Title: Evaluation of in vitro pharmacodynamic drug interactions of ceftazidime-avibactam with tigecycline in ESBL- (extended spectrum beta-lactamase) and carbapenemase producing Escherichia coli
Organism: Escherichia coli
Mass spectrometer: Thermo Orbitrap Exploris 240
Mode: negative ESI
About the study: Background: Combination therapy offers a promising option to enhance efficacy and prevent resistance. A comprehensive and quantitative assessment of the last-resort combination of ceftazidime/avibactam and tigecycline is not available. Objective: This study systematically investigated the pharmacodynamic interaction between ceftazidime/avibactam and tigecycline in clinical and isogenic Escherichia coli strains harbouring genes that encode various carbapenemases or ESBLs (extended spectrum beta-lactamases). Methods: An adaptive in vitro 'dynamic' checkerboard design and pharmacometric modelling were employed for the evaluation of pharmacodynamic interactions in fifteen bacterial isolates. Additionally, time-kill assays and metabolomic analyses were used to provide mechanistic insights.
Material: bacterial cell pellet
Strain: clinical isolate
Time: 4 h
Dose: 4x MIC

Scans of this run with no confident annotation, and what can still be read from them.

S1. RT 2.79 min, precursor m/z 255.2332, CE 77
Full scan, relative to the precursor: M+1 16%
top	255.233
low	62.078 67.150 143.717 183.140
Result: Ion formula C16H31O2-; adduct and structure open. A better scan would help confirm this.

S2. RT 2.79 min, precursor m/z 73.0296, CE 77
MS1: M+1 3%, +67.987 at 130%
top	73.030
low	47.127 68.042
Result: Best ion formula, uncertain: C3H5O2-. A better scan would help confirm this.

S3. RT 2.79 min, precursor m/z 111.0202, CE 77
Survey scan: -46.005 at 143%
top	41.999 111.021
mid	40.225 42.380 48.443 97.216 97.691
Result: Ion formula C4H3N2O2-; adduct and structure open. A better scan would help confirm this. (p = 0.98).
Assigned peaks: 41.999 CNO- (loss of C3H3NO); 111.021 C4H3N2O2- (precursor)

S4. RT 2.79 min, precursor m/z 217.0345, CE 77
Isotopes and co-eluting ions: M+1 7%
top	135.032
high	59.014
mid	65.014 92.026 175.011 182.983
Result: No confident formula. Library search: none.

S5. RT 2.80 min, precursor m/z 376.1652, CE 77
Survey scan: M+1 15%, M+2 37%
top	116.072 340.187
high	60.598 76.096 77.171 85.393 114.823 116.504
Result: Best ion formula, uncertain: C16H27ClN3O5-. This ion alone may not settle the call. Some main peaks are unassigned, so the spectrum may be mixed.

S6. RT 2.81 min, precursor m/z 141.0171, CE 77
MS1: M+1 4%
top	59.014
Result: Best ion formula, uncertain: C4H6NaO4-. This ion alone may not settle the call. (p = 0.85).
Assigned peaks: 59.014 C2H3O2- (loss of C2H3NaO2)

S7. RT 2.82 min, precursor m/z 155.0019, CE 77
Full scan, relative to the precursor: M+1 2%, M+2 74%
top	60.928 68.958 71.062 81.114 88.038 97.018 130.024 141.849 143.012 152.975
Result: Best ion formula, uncertain: C3H7O5S-. This ion alone may not settle the call. Some main peaks are unassigned, so the spectrum may be mixed.

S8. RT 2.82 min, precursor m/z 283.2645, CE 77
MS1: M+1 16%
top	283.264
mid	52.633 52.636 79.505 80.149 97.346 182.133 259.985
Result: Ion formula C18H35O2-; adduct and structure open. A better scan would help confirm this.
